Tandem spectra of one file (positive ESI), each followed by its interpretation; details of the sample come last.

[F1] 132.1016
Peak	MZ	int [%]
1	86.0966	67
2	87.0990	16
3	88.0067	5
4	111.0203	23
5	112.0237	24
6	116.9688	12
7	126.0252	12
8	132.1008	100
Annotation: Ion C6H14NO2+, likely [M+H]+ of C6H13NO2; structure open. It comes off at 7.4 min.

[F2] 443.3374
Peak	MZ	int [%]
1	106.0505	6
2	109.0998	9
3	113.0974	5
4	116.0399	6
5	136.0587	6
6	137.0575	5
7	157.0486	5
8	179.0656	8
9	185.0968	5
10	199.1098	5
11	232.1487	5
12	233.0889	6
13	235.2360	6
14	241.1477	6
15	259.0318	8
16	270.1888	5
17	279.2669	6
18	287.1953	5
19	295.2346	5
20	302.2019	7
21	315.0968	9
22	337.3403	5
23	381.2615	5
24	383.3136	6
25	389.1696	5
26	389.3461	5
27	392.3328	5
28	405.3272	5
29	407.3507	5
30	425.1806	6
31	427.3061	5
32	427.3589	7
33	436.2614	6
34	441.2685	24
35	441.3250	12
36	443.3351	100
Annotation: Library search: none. No formula scored well. Mass differences fit C2H4O2 to 383.3136. Small ions: 106.0505 C3H8NO3+. It comes off at 7.5 min.

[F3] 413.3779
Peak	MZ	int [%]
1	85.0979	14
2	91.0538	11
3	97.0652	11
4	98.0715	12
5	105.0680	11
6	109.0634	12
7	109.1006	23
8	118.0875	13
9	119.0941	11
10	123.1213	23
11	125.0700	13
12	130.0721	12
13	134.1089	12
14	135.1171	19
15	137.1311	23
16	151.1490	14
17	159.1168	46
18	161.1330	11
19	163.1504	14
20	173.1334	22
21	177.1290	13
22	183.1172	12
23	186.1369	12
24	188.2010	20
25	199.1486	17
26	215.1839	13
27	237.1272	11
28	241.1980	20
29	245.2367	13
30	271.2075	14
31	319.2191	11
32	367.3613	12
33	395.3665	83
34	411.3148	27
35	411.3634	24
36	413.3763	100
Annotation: Main product ions: 395.3665 C29H47+, 173.1334 C13H17+, 159.1168 C12H15+, 109.1006 C8H13+. The ion is C29H49O+. It comes off at 7.5 min.

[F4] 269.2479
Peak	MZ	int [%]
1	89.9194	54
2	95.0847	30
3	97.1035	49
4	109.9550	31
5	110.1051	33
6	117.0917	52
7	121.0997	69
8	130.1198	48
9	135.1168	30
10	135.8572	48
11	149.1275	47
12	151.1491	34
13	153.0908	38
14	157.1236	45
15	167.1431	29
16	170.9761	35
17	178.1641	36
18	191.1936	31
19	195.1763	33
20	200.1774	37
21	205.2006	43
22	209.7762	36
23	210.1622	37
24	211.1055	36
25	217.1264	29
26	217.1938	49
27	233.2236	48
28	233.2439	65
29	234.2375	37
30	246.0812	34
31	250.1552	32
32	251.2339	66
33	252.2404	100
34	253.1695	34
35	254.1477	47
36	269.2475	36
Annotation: Fragments: 217.1938 C16H25+, 151.1491 C11H19+, 117.0917 C6H13O2+. Ion formula probably C17H33O2+. Some main peaks are unassigned, so the spectrum may be mixed. It comes off at 7.6 min.

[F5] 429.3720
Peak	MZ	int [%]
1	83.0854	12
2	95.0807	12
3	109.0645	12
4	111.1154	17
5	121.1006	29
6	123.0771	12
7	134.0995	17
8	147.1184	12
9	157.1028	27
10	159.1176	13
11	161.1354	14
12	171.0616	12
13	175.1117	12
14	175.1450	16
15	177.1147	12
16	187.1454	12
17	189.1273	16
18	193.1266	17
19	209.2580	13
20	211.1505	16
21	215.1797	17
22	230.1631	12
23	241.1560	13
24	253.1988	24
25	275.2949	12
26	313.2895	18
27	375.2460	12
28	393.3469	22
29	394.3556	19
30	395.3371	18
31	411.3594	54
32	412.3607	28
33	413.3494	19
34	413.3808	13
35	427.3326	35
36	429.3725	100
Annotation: Peaks explained: 313.2895 C23H37+, 215.1797 C16H23+, 189.1273 C13H17O+, 159.1176 C12H15+, 121.1006 C9H13+, 83.0854 C6H11+. Ion formula probably C29H49O2+. Some main peaks are unassigned, so the spectrum may be mixed. It comes off at 7.6 min.

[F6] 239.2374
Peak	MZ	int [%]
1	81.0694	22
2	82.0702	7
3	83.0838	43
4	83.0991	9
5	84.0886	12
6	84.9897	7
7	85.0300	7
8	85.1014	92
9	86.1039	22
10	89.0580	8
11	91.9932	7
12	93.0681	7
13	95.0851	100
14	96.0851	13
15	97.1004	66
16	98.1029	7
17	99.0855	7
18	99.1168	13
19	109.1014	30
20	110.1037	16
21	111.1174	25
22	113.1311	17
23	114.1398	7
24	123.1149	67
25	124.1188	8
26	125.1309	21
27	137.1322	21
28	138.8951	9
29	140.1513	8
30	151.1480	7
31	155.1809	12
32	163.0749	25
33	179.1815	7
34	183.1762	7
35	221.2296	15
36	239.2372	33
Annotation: Ion C16H31O+, likely [M+H-H2O]+ of C16H32O2; structure open. Likely class: Fatty Acyls. This scan alone may not settle the call. It comes off at 7.7 min.
Candidates for C16H32O2 [M+H-H2O]+, with the chance of each: Palmitic acid, CCCCCCCCCCCCCCCC(=O)O 0.42; 2,3-dimethyltetradecanoic acid, CCCCCCCCCCCC(C)C(C)C(=O)O 0.03; other 0.55

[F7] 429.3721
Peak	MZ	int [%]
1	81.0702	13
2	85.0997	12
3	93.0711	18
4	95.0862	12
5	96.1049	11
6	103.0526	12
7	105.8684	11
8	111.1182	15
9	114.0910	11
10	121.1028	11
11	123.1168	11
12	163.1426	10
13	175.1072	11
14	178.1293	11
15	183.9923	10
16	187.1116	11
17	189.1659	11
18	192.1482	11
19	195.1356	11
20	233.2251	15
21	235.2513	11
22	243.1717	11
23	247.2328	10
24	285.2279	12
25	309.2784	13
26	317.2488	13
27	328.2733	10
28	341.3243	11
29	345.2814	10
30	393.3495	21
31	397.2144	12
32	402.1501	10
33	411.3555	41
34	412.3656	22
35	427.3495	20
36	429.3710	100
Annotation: Ion formula probably C29H49O2+. This scan alone may not settle the call. It comes off at 7.7 min.

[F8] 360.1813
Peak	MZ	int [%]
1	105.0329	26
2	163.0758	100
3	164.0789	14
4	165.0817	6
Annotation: [M+NH4]+ of C20H22O5; probably Di(propylene glycol) dibenzoate, CC(COCC(C)OC(=O)c1ccccc1)OC(=O)c1ccccc1 or a near isomer. Likely class: Benzene and substituted derivatives. This scan alone may not settle the call. It comes off at 7.9 min.
Candidates for C20H22O5 [M+NH4]+, with the chance of each: Di(propylene glycol) dibenzoate, CC(COCC(C)OC(=O)c1ccccc1)OC(=O)c1ccccc1 0.46; 2-(2-benzoyloxypropoxy)propyl benzoate, CC(COC(=O)c1ccccc1)OCC(C)OC(=O)c1ccccc1 0.19; 2-(1-benzoyloxypropan-2-yloxy)propyl benzoate, CC(COC(=O)c1ccccc1)OC(C)COC(=O)c1ccccc1 0.09; 3-(3-benzoyloxypropoxy)propyl benzoate, O=C(OCCCOCCCOC(=O)c1ccccc1)c1ccccc1 0.08; other 0.18

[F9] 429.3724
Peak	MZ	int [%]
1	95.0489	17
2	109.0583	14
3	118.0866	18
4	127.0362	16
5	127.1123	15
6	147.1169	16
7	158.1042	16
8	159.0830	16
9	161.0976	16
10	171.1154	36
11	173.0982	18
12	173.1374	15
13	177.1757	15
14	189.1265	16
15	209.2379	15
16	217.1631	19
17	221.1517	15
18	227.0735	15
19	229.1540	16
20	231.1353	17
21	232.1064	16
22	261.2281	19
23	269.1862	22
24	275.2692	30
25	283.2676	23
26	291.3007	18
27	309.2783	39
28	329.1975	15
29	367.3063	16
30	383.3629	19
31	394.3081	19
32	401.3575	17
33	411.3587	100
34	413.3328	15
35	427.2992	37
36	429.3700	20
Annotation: Fragments: 309.2783 C20H37O2+, 189.1265 C13H17O+, 147.1169 C11H15+, 127.1123 C8H15O+, 95.0489 C6H7O+. Ion formula probably C29H49O2+. Some main peaks are unassigned, so the spectrum may be mixed. It comes off at 7.9 min.

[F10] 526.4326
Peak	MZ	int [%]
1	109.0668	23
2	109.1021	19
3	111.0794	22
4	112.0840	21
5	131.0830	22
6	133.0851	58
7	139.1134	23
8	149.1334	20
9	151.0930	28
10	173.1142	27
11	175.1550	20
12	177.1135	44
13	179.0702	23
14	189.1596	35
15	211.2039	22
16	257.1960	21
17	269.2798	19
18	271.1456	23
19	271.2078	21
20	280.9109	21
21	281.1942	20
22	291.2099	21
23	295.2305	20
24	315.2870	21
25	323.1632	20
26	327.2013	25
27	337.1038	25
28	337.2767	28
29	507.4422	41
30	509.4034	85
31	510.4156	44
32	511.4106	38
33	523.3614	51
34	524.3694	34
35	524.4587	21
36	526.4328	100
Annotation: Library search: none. No formula scored well. Mass differences fit NH3 to 509.4034. Small ions: 149.1334 C11H17+, 109.1021 C8H13+. It comes off at 8.1 min.

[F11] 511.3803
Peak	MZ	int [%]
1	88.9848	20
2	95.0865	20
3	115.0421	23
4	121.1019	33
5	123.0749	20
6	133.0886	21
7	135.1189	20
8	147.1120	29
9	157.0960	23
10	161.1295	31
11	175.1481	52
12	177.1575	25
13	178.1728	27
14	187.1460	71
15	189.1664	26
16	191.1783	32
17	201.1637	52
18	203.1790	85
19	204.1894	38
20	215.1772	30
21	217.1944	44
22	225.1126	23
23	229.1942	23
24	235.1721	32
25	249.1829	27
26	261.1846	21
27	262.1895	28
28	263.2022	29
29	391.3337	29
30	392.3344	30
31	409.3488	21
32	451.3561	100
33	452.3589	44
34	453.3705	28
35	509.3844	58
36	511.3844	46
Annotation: Main product ions: 451.3561 C31H47O2+, 217.1944 C16H25+, 203.1790 C15H23+, 201.1637 C15H21+, 175.1481 C13H19+, 121.1019 C9H13+. The ion is C33H51O4+. It comes off at 8.1 min.

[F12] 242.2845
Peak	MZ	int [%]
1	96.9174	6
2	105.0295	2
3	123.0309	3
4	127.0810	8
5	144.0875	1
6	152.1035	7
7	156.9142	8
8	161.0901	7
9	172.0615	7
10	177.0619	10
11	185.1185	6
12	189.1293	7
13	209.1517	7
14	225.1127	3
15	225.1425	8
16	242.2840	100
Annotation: Ion formula probably C16H36N+. It comes off at 8.4 min.

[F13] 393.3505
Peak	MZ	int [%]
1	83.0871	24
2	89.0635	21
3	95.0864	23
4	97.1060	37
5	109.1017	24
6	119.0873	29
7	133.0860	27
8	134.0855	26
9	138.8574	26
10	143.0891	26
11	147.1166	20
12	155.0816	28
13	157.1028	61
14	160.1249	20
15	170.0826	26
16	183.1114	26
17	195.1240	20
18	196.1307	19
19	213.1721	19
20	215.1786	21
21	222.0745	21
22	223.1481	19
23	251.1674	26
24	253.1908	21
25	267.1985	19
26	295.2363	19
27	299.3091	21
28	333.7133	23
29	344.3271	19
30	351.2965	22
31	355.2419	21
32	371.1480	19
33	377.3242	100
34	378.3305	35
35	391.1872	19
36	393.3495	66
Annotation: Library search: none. No formula scored well. Small ions: 147.1166 C11H15+, 109.1017 C8H13+, 95.0864 C7H11+. It comes off at 8.4 min.

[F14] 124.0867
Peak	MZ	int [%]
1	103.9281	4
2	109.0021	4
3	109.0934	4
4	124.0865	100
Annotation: The ion is C6H10N3+. This scan alone may not settle the call. It comes off at 8.4 min.

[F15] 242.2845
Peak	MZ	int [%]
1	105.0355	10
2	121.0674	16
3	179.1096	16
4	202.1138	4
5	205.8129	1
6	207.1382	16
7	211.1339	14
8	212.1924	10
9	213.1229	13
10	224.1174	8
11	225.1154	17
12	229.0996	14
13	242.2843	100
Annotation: Ion formula probably C16H36N+. It comes off at 8.5 min.

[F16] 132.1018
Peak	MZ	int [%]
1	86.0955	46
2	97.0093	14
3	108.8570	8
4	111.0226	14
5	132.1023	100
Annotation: Ion C6H14NO2+, likely [M+H]+ of C6H13NO2; structure open. It comes off at 8.5 min.
Candidates for C6H13NO2 [M+H]+, with the chance of each: Leucine, CC(C)CC(N)C(=O)O 0.26; Isoleucine, CCC(C)C(N)C(=O)O 0.05; other 0.69

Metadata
Species: Homo sapiens
Mass spectrometer: maXis
Preparation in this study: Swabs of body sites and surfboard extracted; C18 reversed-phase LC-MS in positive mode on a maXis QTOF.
Sample metadata: method: C18 reversed phase, positive mode, maXis; material: skin swab: Nose
Study: Surferbiome Ireland
